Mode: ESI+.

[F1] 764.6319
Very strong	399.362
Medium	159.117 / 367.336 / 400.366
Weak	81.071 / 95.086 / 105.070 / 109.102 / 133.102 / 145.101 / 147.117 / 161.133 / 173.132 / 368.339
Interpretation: Low-mass fragments fit 159.117 C12H15+, 95.086 C7H11+, 81.071 C6H9+. RT = 759 s

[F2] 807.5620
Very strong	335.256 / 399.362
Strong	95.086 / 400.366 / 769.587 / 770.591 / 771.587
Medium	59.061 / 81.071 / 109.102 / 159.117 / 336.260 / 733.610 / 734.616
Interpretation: Mass differences fit HCl to 771.587. Low-mass fragments fit 159.117 C12H15+, 109.102 C8H13+, 95.086 C7H11+, 81.071 C6H9+, 59.061 C2H7N2+. RT = 759 s

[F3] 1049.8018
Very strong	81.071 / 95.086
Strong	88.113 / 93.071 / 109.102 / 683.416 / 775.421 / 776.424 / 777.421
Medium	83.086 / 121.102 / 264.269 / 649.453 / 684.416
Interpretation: Low-mass fragments fit 121.102 C9H13+, 109.102 C8H13+, 95.086 C7H11+, 93.071 C7H9+, 88.113 C5H14N+, 83.086 C6H11+, 81.071 C6H9+. RT = 759 s

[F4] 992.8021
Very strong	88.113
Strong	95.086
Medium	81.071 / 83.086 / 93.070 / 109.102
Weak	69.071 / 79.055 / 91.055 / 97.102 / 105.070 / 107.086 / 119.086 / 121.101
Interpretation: Best ion formula, uncertain: C61H111KNO6+. Another ion of the same compound would help confirm this. RT = 759 s.
Peak formulas, by exact mass: 69.071: C5H9+ | 79.055: C6H7+ | 81.071: C6H9+ | 83.086: C6H11+ | 88.113: C5H14N+ | 91.055: C7H7+ | 93.070: C7H9+ | 95.086: C7H11+ | 97.102: C7H13+ | 105.070: C8H9+ | 107.086: C8H11+ | 109.102: C8H13+ | 119.086: C9H11+ | 121.101: C9H13+

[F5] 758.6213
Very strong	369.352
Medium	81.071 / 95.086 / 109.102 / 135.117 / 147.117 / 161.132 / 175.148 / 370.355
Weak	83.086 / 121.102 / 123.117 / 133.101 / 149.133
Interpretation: Low-mass fragments fit 161.132 C12H17+, 149.133 C11H17+, 147.117 C11H15+, 135.117 C10H15+, 133.101 C10H13+, 123.117 C9H15+, 121.102 C9H13+, 109.102 C8H13+, 95.086 C7H11+, 83.086 C6H11+, 81.071 C6H9+. RT = 760 s

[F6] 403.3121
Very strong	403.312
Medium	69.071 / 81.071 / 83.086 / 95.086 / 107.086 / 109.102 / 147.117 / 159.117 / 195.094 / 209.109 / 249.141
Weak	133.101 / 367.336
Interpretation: Tentative formulas, best first: C27H44Cl+ (100% of fragment height). Mass differences fit HCl to 367.336. Low-mass fragments fit 159.117 C12H15+, 147.117 C11H15+, 133.101 C10H13+, 109.102 C8H13+, 107.086 C8H11+, 95.086 C7H11+, 83.086 C6H11+, 81.071 C6H9+, 69.071 C5H9+. RT = 761 s

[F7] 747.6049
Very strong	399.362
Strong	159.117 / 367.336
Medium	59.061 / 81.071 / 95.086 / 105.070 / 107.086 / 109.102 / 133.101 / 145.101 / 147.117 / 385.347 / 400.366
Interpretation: Tentative formulas, best first: C41H83N2O9+ (97% of fragment height). Low-mass fragments fit 159.117 C12H15+, 147.117 C11H15+, 145.101 C11H13+, 133.101 C10H13+, 109.102 C8H13+, 107.086 C8H11+, 105.070 C8H9+, 95.086 C7H11+, 81.071 C6H9+, 59.061 C2H7N2+. RT = 761 s

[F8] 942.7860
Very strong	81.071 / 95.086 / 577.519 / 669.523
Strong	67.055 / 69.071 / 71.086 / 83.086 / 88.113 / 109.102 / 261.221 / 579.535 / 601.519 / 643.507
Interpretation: Best ion formula, uncertain: C57H109KNO6+. Another ion of the same compound would help confirm this. RT = 761 s.
Peak formulas, by exact mass: 67.055: C5H7+ | 69.071: C5H9+ | 71.086: C5H11+ | 81.071: C6H9+ | 83.086: C6H11+ | 88.113: C5H14N+ | 95.086: C7H11+ | 109.102: C8H13+ | 261.221: C18H29O+ | 577.519: C37H69O4+ | 579.535: C37H71O4+ | 601.519: C39H69O4+ | 643.507: C39H72KO4+ | 669.523: C41H74KO4+

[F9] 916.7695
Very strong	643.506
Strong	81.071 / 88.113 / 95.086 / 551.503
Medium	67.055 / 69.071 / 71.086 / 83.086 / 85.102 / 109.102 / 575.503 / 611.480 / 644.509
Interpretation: Best ion formula, uncertain: C55H107KNO6+. Another ion of the same compound would help confirm this. RT = 761 s.
Peak formulas, by exact mass: 67.055: C5H7+ | 69.071: C5H9+ | 71.086: C5H11+ | 81.071: C6H9+ | 83.086: C6H11+ | 85.102: C6H13+ | 88.113: C5H14N+ | 95.086: C7H11+ | 109.102: C8H13+ | 551.503: C35H67O4+ | 575.503: C37H67O4+ | 643.506: C39H72KO4+

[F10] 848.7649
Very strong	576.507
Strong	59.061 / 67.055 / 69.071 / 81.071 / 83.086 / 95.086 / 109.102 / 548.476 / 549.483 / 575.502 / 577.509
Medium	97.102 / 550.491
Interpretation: Composition C53H102NO6+; not identified further. A better scan would help confirm this. RT = 761 s.
Peak formulas, by exact mass: 67.055: C5H7+ | 69.071: C5H9+ | 81.071: C6H9+ | 83.086: C6H11+ | 95.086: C7H11+ | 97.102: C7H13+ | 109.102: C8H13+ | 575.502: C37H67O4+

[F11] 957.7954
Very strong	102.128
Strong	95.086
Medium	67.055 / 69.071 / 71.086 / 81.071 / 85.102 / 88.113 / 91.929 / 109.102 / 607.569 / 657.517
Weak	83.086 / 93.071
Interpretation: Low-mass fragments fit 109.102 C8H13+, 102.128 C6H16N+, 95.086 C7H11+, 93.071 C7H9+, 88.113 C5H14N+, 85.102 C6H13+, 83.086 C6H11+, 81.071 C6H9+, 71.086 C5H11+, 69.071 C5H9+, 67.055 C5H7+. RT = 763 s

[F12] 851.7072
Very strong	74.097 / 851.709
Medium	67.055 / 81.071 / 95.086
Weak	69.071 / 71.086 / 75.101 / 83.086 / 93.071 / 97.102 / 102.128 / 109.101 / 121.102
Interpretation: Best ion formula, uncertain: C53H96NaO6+. RT = 763 s

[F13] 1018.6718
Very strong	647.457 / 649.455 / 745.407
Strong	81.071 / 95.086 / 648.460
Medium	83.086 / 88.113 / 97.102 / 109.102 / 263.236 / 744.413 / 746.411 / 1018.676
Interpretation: Low-mass fragments fit 109.102 C8H13+, 97.102 C7H13+, 95.086 C7H11+, 88.113 C5H14N+, 83.086 C6H11+, 81.071 C6H9+. RT = 764 s

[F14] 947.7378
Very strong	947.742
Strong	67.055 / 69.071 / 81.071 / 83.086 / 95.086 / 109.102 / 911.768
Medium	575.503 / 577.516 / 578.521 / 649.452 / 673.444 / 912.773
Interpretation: Mass differences fit HCl to 911.768. Low-mass fragments fit 109.102 C8H13+, 95.086 C7H11+, 83.086 C6H11+, 81.071 C6H9+, 69.071 C5H9+, 67.055 C5H7+. RT = 765 s

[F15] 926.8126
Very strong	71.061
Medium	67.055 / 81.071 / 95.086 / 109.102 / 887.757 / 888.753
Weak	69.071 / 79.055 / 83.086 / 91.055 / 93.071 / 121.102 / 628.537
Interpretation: Composition C59H108NO6+; not identified further. A better scan would help confirm this. RT = 767 s

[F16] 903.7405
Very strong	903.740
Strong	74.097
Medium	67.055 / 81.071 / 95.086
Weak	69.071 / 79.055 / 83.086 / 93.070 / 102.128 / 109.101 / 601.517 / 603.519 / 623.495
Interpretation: Best ion formula, uncertain: C57H100NaO6+. RT = 767 s

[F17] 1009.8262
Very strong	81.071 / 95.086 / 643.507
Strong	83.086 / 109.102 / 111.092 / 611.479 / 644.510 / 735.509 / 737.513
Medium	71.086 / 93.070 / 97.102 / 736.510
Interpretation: Low-mass fragments fit 111.092 C6H11N2+, 109.102 C8H13+, 97.102 C7H13+, 95.086 C7H11+, 93.070 C7H9+, 83.086 C6H11+, 81.071 C6H9+, 71.086 C5H11+. RT = 767 s

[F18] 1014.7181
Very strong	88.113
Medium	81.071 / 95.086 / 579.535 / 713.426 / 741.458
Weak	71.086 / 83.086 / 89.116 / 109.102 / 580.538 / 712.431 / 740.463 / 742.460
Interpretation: Low-mass fragments fit 109.102 C8H13+, 95.086 C7H11+, 88.113 C5H14N+, 81.071 C6H9+, 71.086 C5H11+. RT = 768 s

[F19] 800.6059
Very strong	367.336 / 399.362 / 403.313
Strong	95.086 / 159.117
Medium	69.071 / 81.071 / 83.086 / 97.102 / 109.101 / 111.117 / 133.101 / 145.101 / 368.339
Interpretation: Low-mass fragments fit 159.117 C12H15+, 145.101 C11H13+, 133.101 C10H13+, 111.117 C8H15+, 109.101 C8H13+, 97.102 C7H13+, 95.086 C7H11+, 83.086 C6H11+, 81.071 C6H9+, 69.071 C5H9+. RT = 768 s

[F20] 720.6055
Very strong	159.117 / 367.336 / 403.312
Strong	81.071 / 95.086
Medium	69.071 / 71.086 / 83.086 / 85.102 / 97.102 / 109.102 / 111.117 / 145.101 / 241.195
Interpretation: Tentative formulas, best first: C44H83NO4P+ (100% of fragment height). Low-mass fragments fit 159.117 C12H15+, 145.101 C11H13+, 111.117 C8H15+, 109.102 C8H13+, 97.102 C7H13+, 95.086 C7H11+, 85.102 C6H13+, 83.086 C6H11+, 81.071 C6H9+, 71.086 C5H11+, 69.071 C5H9+. RT = 769 s

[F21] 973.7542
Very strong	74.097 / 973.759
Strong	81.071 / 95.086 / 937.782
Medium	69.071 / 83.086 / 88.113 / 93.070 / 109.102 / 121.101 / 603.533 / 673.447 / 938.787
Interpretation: Best ion formula, uncertain: C61H106KO6+. Another ion of the same compound would help confirm this. RT = 769 s.
Peak formulas, by exact mass: 69.071: C5H9+ | 81.071: C6H9+ | 83.086: C6H11+ | 93.070: C7H9+ | 95.086: C7H11+ | 109.102: C8H13+ | 121.101: C9H13+ | 603.533: C39H71O4+ | 973.759: precursor

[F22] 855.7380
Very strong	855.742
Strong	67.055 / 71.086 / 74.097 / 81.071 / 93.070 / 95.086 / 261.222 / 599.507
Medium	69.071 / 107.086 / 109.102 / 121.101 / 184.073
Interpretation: Low-mass fragments fit 121.101 C9H13+, 109.102 C8H13+, 107.086 C8H11+, 95.086 C7H11+, 93.070 C7H9+, 81.071 C6H9+, 74.097 C4H12N+, 71.086 C5H11+, 69.071 C5H9+, 67.055 C5H7+. RT = 770 s

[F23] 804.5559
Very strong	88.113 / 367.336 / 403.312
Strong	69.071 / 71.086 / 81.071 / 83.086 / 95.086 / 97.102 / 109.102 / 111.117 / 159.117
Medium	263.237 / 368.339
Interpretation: Low-mass fragments fit 159.117 C12H15+, 111.117 C8H15+, 109.102 C8H13+, 97.102 C7H13+, 95.086 C7H11+, 88.113 C5H14N+, 83.086 C6H11+, 81.071 C6H9+, 71.086 C5H11+, 69.071 C5H9+. RT = 770 s

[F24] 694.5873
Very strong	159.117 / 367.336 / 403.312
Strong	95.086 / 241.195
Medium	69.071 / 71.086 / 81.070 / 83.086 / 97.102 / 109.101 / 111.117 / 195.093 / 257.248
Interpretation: Likely formula C43H77ClO3 ([M+NH4]+, ion C43H81ClNO3+). Class: Steroids and steroid derivatives. RT = 771 s.
Peak formulas, by exact mass: 69.071: C5H9+ | 71.086: C5H11+ | 81.070: C6H9+ | 83.086: C6H11+ | 95.086: C7H11+ | 97.102: C7H13+ | 109.101: C8H13+ | 111.117: C8H15+ | 159.117: C12H15+ | 195.093: C12H16Cl+ | 241.195: C18H25+ | 257.248: C16H33O2+ | 367.336: C27H43+
Candidates for C43H77ClO3 [M+NH4]+, with the chance of each: CCCCCCCCCCCCCCCC(=O)OC1CCC2(C)C3CCC4(C)C(C(C)CCCC(C)C)CCC4C3CC(Cl)C2(O)C1 (in silico), p=0.11 | CCCCCCCCCCCCCCCC(=O)OC1CC2C3CCC(C(C)CCCC(C)C)C3(C)CCC2C2(C)CCC(Cl)CC12O (in silico), p=0.04 | something else, p=0.85

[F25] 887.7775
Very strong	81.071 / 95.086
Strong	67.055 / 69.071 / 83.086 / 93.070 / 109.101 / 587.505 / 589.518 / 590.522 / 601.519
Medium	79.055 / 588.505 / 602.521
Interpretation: Best ion formula, uncertain: C55H103N2O6+. Another ion of the same compound would help confirm this. RT = 771 s.
Peak formulas, by exact mass: 67.055: C5H7+ | 69.071: C5H9+ | 79.055: C6H7+ | 81.071: C6H9+ | 83.086: C6H11+ | 93.070: C7H9+ | 95.086: C7H11+ | 109.101: C8H13+

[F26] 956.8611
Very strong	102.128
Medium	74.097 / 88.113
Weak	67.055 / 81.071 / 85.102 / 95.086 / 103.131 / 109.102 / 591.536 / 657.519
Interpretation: Best ion formula, uncertain: C61H114NO6+. A better scan would help confirm this. RT = 772 s.
Peak formulas, by exact mass: 85.102: C6H13+

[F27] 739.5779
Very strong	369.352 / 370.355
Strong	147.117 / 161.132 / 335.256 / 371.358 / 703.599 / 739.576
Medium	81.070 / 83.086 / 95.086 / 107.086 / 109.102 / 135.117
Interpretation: Probably CE 22:4, C49H80O2, as [M+K]+. Another ion of the same compound would help confirm this. RT = 772 s.
Peak formulas, by exact mass: 81.070: C6H9+ | 83.086: C6H11+ | 95.086: C7H11+ | 107.086: C8H11+ | 109.102: C8H13+ | 135.117: C10H15+ | 147.117: C11H15+ | 161.132: C12H17+ | 369.352: C27H45+ | 739.576: precursor

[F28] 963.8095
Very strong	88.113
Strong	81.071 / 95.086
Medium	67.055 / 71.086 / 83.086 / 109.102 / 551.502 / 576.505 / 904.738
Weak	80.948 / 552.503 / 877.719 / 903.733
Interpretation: Best ion formula, uncertain: C61H107N2O6+. Another ion of the same compound would help confirm this. RT = 772 s.
Peak formulas, by exact mass: 67.055: C5H7+ | 71.086: C5H11+ | 81.071: C6H9+ | 83.086: C6H11+ | 88.113: C5H14N+ | 95.086: C7H11+ | 109.102: C8H13+ | 551.502: C35H67O4+ | 904.738: C58H98NO6+

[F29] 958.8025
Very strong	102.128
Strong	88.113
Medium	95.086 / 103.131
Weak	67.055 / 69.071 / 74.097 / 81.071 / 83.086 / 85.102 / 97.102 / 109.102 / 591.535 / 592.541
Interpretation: Low-mass fragments fit 109.102 C8H13+, 102.128 C6H16N+, 95.086 C7H11+, 88.113 C5H14N+, 85.102 C6H13+, 81.071 C6H9+, 69.071 C5H9+, 67.055 C5H7+. RT = 772 s

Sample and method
Organism: Homo sapiens
Study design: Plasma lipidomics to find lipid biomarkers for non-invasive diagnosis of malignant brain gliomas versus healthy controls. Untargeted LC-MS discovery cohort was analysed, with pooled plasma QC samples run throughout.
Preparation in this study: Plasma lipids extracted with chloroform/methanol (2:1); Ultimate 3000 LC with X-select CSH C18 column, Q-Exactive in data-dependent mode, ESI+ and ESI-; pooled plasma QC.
Material: plasma
Extract: chloroform/methanol (2:1)
Study: Metabolic detection of malignant brain gliomas through lipidomic analysis
Repository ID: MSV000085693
